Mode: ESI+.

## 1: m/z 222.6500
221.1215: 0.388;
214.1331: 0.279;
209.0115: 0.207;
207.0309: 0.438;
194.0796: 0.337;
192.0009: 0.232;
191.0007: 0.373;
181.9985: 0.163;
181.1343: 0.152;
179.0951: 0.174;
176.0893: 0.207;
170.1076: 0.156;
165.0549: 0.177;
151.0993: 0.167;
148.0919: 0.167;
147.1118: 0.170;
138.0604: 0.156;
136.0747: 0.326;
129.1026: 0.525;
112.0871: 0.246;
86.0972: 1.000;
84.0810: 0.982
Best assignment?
No formula scored well. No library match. Eluted at 1.8 min.

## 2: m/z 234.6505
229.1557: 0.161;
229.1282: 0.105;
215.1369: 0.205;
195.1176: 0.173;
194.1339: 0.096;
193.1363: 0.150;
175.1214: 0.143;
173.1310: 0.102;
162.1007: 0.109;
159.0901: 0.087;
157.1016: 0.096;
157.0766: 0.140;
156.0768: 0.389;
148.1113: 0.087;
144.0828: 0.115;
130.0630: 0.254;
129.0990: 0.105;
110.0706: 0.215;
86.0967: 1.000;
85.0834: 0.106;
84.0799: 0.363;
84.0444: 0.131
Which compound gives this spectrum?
No formula scored well. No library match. Eluted at 1.1 min.

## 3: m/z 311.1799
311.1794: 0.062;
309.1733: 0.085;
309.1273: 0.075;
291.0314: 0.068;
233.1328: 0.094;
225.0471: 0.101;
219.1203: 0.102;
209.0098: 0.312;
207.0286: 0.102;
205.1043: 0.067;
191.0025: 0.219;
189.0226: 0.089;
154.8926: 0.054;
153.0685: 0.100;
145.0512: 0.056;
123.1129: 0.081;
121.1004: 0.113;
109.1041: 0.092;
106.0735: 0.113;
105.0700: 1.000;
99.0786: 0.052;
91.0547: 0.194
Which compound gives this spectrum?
Small ions: 105.0700 C8H9+, 91.0547 C7H7+. Commonly read as 91.0547 (benzyl or tropylium), though other structures fit. No formula scored well. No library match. Eluted at 5.5 min.

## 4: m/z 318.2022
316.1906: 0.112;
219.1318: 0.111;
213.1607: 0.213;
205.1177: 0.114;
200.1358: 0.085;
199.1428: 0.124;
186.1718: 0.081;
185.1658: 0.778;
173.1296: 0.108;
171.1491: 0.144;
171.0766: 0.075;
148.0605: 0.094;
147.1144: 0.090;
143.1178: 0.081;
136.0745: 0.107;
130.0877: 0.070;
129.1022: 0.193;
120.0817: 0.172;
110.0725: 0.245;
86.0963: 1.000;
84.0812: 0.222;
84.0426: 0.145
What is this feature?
Likely formula C14H27N3O5 ([M+H]+, ion C14H28N3O5+). This scan alone may not settle the call. Confidence 0.89. Eluted at 0.7 min.
Candidates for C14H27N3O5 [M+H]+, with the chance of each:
  Leu-Val-Ser, CC(C)CC(N)C(=O)NC(C(=O)NC(CO)C(=O)O)C(C)C (5%)
  Val-Leu-Ser, CC(C)CC(NC(=O)C(N)C(C)C)C(=O)NC(CO)C(=O)O (4%)
  Val-Ile-Ser, CCC(C)C(NC(=O)C(N)C(C)C)C(=O)NC(CO)C(=O)O (3%)
  Ile-Val-Ser, CCC(C)C(N)C(=O)NC(C(=O)NC(CO)C(=O)O)C(C)C (3%)
  none of these (85%)

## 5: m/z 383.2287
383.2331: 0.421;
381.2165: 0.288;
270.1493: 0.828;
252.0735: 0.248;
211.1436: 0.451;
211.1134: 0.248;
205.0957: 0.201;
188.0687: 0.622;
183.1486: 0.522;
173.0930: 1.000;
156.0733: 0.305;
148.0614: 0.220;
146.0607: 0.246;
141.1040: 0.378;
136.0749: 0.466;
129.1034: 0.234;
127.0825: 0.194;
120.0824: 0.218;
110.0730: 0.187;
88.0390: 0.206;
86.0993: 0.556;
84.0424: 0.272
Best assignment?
Best ion formula, uncertain: C18H31N4O5+. This scan alone may not settle the call. Confidence 0.74. Eluted at 1.4 min.

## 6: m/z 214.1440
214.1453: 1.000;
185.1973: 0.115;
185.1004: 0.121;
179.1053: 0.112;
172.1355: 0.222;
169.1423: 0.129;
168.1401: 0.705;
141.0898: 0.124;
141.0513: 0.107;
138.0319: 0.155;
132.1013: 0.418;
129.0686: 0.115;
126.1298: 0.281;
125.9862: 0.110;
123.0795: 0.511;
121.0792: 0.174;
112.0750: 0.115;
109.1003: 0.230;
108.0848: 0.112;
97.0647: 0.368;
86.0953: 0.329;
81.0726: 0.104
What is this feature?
Precursor loses C3H9NO2 to 123.0795. Peaks explained: 132.1013 C6H14NO2+, 97.0647 C6H9O+. Best ion formula, uncertain: C11H20NO3+. Eluted at 3.1 min.

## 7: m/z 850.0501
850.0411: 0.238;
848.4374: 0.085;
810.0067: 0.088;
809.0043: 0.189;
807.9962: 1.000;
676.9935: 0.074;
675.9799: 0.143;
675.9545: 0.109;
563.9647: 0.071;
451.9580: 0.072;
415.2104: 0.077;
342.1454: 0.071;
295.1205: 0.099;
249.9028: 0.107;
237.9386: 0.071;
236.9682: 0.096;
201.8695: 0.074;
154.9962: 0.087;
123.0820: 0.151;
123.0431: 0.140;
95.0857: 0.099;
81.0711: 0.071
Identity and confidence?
Small ions: 95.0857 C7H11+, 81.0711 C6H9+. No formula scored well. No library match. Eluted at 7.6 min.

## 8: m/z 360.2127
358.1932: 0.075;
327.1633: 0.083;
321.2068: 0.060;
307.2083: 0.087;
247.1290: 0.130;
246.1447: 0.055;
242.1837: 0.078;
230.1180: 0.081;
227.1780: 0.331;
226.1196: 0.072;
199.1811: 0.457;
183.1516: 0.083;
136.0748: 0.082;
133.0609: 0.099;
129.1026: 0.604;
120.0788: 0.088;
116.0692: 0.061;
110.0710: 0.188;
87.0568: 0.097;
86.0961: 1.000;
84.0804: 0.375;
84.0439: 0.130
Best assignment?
Best ion formula, uncertain: C16H30N3O6+. Confidence 0.64. Eluted at 2.1 min.
Candidates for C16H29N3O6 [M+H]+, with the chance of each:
  Ile-Ile-Asp, CCC(C)C(N)C(=O)NC(C(=O)NC(CC(=O)O)C(=O)O)C(C)CC (20%)
  Leu-Leu-Asp, CC(C)CC(N)C(=O)NC(CC(C)C)C(=O)NC(CC(=O)O)C(=O)O (8%)
  Leu-Ile-Asp, CCC(C)C(NC(=O)C(N)CC(C)C)C(=O)NC(CC(=O)O)C(=O)O (8%)
  Ile-Leu-Asp, CCC(C)C(N)C(=O)NC(CC(C)C)C(=O)NC(CC(=O)O)C(=O)O (6%)
  Leu-Asp-Leu, CC(C)CC(N)C(=O)NC(CC(=O)O)C(=O)NC(CC(C)C)C(=O)O (4%)
  none of these (54%)

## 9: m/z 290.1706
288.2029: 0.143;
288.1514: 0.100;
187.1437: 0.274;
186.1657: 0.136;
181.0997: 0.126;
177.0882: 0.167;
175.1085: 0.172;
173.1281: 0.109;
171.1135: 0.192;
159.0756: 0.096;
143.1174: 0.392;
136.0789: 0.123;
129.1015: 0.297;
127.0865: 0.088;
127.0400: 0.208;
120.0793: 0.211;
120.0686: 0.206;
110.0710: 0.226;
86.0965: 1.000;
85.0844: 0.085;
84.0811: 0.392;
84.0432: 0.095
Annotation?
Small ions: 110.0710 C5H8N3+, 86.0965 C5H12N+, 84.0811 C5H10N+. Commonly read as 110.0710 (histidine immonium), 86.0965 (leucine or isoleucine immonium), 84.0811 (lysine or pipecolate immonium), though other structures fit. Ranked ion formulas (unconfirmed): C12H24N3O5+ (score 0.08, explains 74%). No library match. Eluted at 0.7 min.

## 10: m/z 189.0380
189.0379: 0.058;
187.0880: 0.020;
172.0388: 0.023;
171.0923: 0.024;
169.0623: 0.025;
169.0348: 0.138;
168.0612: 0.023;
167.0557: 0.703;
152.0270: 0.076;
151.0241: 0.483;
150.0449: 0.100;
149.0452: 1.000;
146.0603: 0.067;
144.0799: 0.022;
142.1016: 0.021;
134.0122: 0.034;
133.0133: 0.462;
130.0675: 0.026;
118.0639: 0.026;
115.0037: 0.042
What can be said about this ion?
Likely siloxane background ion. Confidence 0.95. Eluted at 2.9 min.

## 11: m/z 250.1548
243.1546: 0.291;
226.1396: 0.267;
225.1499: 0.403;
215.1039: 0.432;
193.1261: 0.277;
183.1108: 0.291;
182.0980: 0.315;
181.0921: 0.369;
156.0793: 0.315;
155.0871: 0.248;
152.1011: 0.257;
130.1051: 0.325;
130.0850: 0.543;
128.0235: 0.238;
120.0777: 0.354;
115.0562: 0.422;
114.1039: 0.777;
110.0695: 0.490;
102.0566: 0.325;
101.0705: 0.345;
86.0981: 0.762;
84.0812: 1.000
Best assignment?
Small ions: 101.0705 C4H9N2O+, 84.0812 C5H10N+. Commonly read as 84.0812 (lysine or pipecolate immonium), though other structures fit. No formula scored well. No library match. Eluted at 1.8 min.

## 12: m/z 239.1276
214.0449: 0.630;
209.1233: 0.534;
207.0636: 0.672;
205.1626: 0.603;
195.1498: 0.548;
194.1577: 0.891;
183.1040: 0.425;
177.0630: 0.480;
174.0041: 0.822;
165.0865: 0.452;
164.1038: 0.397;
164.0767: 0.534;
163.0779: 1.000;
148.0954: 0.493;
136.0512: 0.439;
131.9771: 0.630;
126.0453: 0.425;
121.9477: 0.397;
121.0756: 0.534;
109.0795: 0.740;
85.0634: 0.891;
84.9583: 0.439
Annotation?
Small ions: 121.0756 C7H9N2+. No formula scored well. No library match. Eluted at 3.3 min.

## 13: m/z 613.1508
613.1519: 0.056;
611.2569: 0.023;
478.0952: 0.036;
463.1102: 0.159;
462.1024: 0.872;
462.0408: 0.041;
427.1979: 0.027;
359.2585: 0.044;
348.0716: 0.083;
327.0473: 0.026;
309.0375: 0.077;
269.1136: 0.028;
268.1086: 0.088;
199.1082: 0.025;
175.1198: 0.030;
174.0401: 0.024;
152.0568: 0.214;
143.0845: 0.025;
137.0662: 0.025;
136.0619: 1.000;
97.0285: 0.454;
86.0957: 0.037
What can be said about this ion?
Likely formula C20H25N10O11P ([M+H]+, ion C20H26N10O11P+). Likely class: Purine nucleotides. Confidence 0.97. Eluted at 1.0 min.
Candidates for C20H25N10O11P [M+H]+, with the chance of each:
  Nc1nc2c(ncn2C2OC(CO)C(O)C2OP(=O)(O)OCC2OC(n3cnc4c(N)ncnc43)C(O)C2O)c(=O)[nH]1 (24%)
  Nc1nc2c(ncn2C2OC(COP(=O)(O)OC3C(CO)OC(n4cnc5c(N)ncnc54)C3O)C(O)C2O)c(=O)[nH]1 (17%)
  Nc1nc2c(ncn2C2OC(CO)C(OP(=O)(O)OCC3OC(n4cnc5c(N)ncnc54)C(O)C3O)C2O)c(=O)[nH]1 (7%)
  Nc1nc2c(ncn2C2OC(COP(=O)(O)OCC3OC(n4cnc5c(N)ncnc54)C(O)C3O)C(O)C2O)c(=O)[nH]1 (3%)
  none of these (49%)

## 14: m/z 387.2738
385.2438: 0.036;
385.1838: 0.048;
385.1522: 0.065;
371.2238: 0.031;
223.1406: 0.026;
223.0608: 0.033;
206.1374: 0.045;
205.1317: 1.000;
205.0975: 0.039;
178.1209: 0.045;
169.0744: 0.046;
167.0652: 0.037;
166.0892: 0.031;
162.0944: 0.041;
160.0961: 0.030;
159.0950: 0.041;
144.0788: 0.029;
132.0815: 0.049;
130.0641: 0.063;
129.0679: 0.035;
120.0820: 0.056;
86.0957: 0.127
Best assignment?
Small ions: 120.0820 C8H10N+, 86.0957 C5H12N+. No formula scored well. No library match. Eluted at 3.0 min.

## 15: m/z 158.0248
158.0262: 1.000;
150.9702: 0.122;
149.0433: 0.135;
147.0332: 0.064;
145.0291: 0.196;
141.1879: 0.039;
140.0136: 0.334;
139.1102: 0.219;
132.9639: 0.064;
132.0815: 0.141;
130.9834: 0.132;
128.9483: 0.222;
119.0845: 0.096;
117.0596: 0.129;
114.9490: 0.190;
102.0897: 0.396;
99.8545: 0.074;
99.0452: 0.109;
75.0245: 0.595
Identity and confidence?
Precursor loses H2O to 140.0136. No formula scored well. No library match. Eluted at 3.6 min.

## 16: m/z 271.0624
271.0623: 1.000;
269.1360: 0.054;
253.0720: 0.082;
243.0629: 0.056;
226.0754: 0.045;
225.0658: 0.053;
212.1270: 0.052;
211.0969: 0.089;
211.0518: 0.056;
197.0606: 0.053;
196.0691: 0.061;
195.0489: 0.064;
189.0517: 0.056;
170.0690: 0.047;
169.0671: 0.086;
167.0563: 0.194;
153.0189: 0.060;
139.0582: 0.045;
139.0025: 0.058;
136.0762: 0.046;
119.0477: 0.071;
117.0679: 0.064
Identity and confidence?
Precursor loses C2H2O3 to 197.0606. Best ion formula, uncertain: C15H11O5+. This scan alone may not settle the call. Eluted at 3.1 min.

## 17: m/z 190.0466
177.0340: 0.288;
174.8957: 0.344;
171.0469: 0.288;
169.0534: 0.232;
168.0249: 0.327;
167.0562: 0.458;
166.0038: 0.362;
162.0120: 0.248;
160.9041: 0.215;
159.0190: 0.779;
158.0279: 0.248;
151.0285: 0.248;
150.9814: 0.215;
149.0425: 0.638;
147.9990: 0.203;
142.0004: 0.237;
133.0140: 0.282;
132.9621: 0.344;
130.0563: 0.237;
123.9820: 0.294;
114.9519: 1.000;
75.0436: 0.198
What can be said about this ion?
Precursor loses C3H6 to 147.9990. Small ions: 75.0436 C3H7O2+. No formula scored well. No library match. Eluted at 3.9 min.

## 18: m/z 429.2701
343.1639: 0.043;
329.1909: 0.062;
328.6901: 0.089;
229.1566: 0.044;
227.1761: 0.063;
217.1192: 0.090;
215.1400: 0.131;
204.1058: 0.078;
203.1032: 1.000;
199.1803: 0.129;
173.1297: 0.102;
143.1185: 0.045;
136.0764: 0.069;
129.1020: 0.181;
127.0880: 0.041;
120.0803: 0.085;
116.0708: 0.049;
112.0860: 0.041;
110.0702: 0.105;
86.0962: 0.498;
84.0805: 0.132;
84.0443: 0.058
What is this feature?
Best ion formula, uncertain: C20H37N4O6+. This spectrum alone may not be enough to confirm it. Confidence 0.62. Eluted at 2.4 min.

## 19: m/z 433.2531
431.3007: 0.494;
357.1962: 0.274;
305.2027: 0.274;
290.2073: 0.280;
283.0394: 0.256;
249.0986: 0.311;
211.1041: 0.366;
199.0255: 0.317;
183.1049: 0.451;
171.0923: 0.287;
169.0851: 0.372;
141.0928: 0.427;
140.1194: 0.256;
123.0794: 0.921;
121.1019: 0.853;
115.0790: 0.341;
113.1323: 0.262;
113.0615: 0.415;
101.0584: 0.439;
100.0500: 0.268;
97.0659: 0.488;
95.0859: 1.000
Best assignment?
Small ions: 121.1019 C9H13+, 97.0659 C6H9O+, 95.0859 C7H11+. No formula scored well. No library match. Eluted at 9.8 min.

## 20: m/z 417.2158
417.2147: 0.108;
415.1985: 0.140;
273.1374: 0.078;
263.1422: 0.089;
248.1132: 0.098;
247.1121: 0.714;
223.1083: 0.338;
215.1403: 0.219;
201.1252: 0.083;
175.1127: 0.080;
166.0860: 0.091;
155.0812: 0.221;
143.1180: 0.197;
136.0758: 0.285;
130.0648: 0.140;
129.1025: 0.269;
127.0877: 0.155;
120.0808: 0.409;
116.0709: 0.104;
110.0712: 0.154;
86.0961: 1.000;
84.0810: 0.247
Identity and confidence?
Small ions: 120.0808 C8H10N+, 86.0961 C5H12N+, 84.0810 C5H10N+. Commonly read as 120.0808 (phenylalanine immonium), 86.0961 (leucine or isoleucine immonium), 84.0810 (lysine or pipecolate immonium), though other structures fit. No formula scored well. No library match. Eluted at 2.5 min.

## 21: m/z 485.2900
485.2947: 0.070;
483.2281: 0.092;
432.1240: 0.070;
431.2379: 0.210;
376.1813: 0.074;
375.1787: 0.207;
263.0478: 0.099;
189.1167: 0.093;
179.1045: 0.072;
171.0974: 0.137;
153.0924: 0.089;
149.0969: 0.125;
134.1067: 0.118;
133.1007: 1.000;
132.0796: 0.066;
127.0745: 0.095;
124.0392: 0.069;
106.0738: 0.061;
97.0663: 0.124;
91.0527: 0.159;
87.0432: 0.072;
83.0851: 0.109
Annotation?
Assigned ions: 375.1787 C21H27O6+, 149.0969 C10H13O+, 133.1007 C10H13+. Likely CCCc1ccc(C2OC(C(O)CO)C3OC(c4ccc(CCC)cc4)OC(CCC)C3O2)cc1 (C29H40O6, [M+H]+). Confidence 0.85. Eluted at 6.2 min.
Candidates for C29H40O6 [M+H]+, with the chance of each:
  CCCc1ccc(C2OC(C(O)CO)C3OC(c4ccc(CCC)cc4)OC(CCC)C3O2)cc1 (85%)
  none of these (15%)

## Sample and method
Organism or sample type: Eggerthella lenta
MS platform: maXis
Preparation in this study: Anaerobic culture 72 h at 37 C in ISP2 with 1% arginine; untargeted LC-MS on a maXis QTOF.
Time: 72 h
Method: maXis
Strain: ATCC25559
Medium: ISP2 with 1% arginine
Setting: anaerobic, 37 C
Project: UCSF E lenta cultures of 30 isolates
Keywords: culture
